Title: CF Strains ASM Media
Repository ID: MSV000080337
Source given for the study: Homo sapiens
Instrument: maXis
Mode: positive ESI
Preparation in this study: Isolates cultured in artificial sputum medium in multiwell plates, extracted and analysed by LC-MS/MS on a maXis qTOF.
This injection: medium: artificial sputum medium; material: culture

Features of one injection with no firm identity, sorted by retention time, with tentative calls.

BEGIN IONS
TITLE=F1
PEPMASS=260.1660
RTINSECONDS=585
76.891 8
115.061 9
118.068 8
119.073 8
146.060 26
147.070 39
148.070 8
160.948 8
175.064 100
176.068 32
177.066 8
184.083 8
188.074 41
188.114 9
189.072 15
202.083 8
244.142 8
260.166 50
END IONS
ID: Tentatively 2-heptyl-3-hydroxy-4(1H)-Quinolone, CCCCCCCc1nc2ccccc2c(O)c1O or a related isomer (C16H21NO2, [M+H]+).

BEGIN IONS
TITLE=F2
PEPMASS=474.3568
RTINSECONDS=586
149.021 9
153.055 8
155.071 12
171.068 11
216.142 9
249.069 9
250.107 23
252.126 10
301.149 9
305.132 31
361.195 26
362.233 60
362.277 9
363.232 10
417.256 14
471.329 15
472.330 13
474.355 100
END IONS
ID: Tentative composition C29H48NO4+.

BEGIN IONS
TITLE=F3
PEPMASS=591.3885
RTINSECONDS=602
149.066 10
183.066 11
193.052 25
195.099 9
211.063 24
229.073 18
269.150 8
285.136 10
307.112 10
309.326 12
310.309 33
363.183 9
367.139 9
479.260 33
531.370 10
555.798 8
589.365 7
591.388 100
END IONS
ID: Mass differences fit C2H4O2 to 531.370. No formula scored well. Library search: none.

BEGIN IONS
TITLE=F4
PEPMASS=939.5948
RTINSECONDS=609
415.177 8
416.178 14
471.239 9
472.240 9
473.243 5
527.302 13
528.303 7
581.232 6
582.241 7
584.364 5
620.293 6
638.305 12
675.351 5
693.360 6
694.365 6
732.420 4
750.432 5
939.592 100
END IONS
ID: Tentatively CC(C)(C)c1cc(CCC(=O)OCC(CO)(COC(=O)CCc2cc(C(C)(C)C)c(O)c(C(C)(C)C)c2)COC(=O)CCc2cc(C(C)(C)C)c(O)c(C(C)(C)C)c2)cc(C(C)(C)C)c1O (C56H84O10, [M+Na]+). Another ion of the same compound would help confirm this.
Peaks:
  939.592 = C56H84NaO10+ precursor
  581.232 = C30H38NaO10+
  473.243 = C32H34NaO2+
  415.177 = C23H27O7+

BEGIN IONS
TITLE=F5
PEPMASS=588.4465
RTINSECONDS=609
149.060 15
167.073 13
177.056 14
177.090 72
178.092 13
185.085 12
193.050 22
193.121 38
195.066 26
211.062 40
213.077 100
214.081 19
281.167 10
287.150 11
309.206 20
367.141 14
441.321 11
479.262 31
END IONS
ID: Tentative composition C32H62NO8+. Another ion of the same compound would help confirm this.
Peaks:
  441.321 = C25H45O6+
  309.206 = C18H29O4+
  287.150 = C14H23O6+
  213.077 = C10H13O5+
  195.066 = C10H11O4+
  193.121 = C12H17O2+
  193.050 = C10H9O4+
  177.090 = C11H13O2+
  177.056 = C10H9O3+
  149.060 = C9H9O2+

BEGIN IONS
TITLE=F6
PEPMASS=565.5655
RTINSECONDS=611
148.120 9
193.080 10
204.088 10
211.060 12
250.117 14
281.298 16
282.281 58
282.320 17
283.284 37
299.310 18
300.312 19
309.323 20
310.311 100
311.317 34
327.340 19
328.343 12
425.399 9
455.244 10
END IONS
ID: Tentatively N-[2-(hexadecanoylamino)ethyl]octadecanamide, CCCCCCCCCCCCCCCCCC(=O)NCCNC(=O)CCCCCCCCCCCCCCC or a related isomer (C36H72N2O2, [M+H]+). A better scan would help confirm this.
Ranked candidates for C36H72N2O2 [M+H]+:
  0.69 N-[2-(hexadecanoylamino)ethyl]octadecanamide, CCCCCCCCCCCCCCCCCC(=O)NCCNC(=O)CCCCCCCCCCCCCCC
  0.31 not listed
Peaks:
  327.340 = C20H43N2O+
  310.311 = C20H40NO+
  282.281 = C18H36NO+

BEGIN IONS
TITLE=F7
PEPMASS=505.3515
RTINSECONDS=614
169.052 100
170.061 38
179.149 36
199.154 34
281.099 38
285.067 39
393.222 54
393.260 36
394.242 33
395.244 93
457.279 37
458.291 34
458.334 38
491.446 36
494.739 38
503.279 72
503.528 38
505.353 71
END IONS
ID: Tentative composition C30H49O6+. A better scan would help confirm this. Much of the strong signal is not assigned to this ion.

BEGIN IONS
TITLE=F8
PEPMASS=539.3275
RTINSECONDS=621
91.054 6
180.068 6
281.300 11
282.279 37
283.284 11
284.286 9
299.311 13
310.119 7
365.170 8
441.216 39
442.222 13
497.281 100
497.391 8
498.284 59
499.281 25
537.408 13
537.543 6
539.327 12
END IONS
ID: Tentative composition C31H49NaO4P+. Another ion of the same compound would help confirm this.
Peaks:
  539.327 = C31H49NaO4P+ precursor
  497.281 = C28H43NaO4P+ loss of C3H6
  441.216 = C24H35NaO4P+ loss of C7H14
  91.054 = C7H7+

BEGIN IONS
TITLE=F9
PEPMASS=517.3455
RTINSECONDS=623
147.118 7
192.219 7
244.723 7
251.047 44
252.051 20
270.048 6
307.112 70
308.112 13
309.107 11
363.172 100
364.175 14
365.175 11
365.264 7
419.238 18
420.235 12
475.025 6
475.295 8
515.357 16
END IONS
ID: Ion C31H50O4P+, likely [M+H]+ of C31H49O4P; structure open. Likely class: Organic phosphoric acids and derivatives.
Ranked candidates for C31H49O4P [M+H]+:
  0.14 CC(C)OP(=O)(Oc1ccc(C(C)(C)C)cc1C(C)(C)C)Oc1ccc(C(C)(C)C)cc1C(C)(C)C (in silico)
  0.06 CCCOP(=O)(Oc1ccc(C(C)(C)C)cc1C(C)(C)C)Oc1ccc(C(C)(C)C)cc1C(C)(C)C (in silico)
  0.80 not listed
Peaks:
  475.295 = C28H44O4P+ loss of C3H6
  419.238 = C24H36O4P+ loss of C7H14
  363.172 = C20H28O4P+
  307.112 = C16H20O4P+
  147.118 = C11H15+

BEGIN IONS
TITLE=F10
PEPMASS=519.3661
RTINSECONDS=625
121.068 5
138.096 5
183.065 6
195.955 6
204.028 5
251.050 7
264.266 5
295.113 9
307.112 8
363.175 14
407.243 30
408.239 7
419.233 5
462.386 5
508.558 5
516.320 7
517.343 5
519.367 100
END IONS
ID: Tentative composition C29H52NaO6+.

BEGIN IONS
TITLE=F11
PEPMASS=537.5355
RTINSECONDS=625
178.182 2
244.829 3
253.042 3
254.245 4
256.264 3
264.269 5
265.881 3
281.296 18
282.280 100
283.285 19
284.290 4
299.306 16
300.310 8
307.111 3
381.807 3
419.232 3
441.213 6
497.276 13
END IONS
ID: Tentatively N-[2-(hexadecanoylamino)ethyl]hexadecanamide, CCCCCCCCCCCCCCCC(=O)NCCNC(=O)CCCCCCCCCCCCCCC or a related isomer (C34H68N2O2, [M+H]+). A better scan would help confirm this.
Ranked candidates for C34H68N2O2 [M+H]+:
  0.56 N-[2-(hexadecanoylamino)ethyl]hexadecanamide, CCCCCCCCCCCCCCCC(=O)NCCNC(=O)CCCCCCCCCCCCCCC
  0.03 2-hexyl-N-[2-(2-hexyldecanoylamino)ethyl]decanamide, CCCCCCCCC(CCCCCC)C(=O)NCCNC(=O)C(CCCCCC)CCCCCCCC
  0.41 not listed
Peaks:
  299.306 = C18H39N2O+
  282.280 = C18H36NO+
  281.296 = C18H37N2+
  264.269 = C18H34N+

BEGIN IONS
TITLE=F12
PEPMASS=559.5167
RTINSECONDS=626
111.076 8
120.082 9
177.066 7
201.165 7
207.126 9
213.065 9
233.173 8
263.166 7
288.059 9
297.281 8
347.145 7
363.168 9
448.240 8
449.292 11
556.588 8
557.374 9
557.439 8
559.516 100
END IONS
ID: Tentative composition C34H68N2NaO2+. Another ion of the same compound would help confirm this.

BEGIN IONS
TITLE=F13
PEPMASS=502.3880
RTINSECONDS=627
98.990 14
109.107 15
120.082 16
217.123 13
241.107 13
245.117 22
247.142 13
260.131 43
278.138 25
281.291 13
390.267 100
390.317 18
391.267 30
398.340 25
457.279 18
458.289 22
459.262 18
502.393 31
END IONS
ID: By mass alone: 120.082 C8H10N+. No formula scored well. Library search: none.

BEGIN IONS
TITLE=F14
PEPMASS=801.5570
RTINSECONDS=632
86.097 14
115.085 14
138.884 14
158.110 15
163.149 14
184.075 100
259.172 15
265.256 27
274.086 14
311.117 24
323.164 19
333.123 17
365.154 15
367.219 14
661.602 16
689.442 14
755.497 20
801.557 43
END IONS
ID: By mass alone: 163.149 C12H19+, 115.085 C5H11N2O+, 86.097 C5H12N+. No formula scored well. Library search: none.

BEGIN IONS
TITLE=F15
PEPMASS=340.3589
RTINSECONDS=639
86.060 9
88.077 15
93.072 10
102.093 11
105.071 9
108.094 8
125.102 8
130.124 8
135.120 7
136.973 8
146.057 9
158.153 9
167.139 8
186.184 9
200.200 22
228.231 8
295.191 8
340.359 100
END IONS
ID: Tentative composition C22H46NO+. A better scan would help confirm this.
